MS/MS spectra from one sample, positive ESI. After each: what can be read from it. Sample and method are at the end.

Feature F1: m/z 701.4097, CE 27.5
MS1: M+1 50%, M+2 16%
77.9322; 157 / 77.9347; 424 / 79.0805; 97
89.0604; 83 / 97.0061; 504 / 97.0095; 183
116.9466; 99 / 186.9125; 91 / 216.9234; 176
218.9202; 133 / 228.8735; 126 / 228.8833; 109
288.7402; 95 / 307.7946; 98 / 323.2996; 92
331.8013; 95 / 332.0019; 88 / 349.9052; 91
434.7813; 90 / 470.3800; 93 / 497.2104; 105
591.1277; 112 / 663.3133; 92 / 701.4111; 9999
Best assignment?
Composition C42H63KO4P+; not identified further. This ion alone may not settle the call. Eluted at 645 s.

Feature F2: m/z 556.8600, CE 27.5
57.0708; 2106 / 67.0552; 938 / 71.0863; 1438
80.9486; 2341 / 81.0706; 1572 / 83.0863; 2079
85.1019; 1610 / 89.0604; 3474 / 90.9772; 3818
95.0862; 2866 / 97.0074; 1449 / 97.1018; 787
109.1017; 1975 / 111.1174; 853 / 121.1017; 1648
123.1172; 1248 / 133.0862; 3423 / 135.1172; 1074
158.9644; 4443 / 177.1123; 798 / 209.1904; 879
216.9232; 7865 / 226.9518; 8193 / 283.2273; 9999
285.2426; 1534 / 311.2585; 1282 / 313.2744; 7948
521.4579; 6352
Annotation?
Likely inorganic or metal-containing ion. This scan alone may not settle the call. Confidence 0.78. The spectrum may be mixed. Eluted at 644 s.

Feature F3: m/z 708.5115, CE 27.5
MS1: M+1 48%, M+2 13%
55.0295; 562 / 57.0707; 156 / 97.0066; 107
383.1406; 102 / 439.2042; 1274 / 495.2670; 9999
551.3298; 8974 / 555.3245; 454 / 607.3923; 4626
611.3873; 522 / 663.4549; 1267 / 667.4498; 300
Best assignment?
Losses from the precursor: C2H7N to 663.4549. Low-mass fragments fit 55.0295 C2H3N2+. Candidate ion formulas, none certain: C46H66N3O3+ 0.43. Eluted at 642 s.

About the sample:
Sample origin: Homo sapiens
Instrument: Thermo Q Exactive Orbitrap
Preparation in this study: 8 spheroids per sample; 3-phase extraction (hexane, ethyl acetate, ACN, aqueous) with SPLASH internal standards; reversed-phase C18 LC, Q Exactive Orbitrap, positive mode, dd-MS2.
This injection: extract: hexane phase; treatment: adipogenic differentiation cocktail; material: Adipocyte spheroids; strain: TERT-hWA; method: hexane phase; reversed phase C18; positive mode; time: day 12
Title: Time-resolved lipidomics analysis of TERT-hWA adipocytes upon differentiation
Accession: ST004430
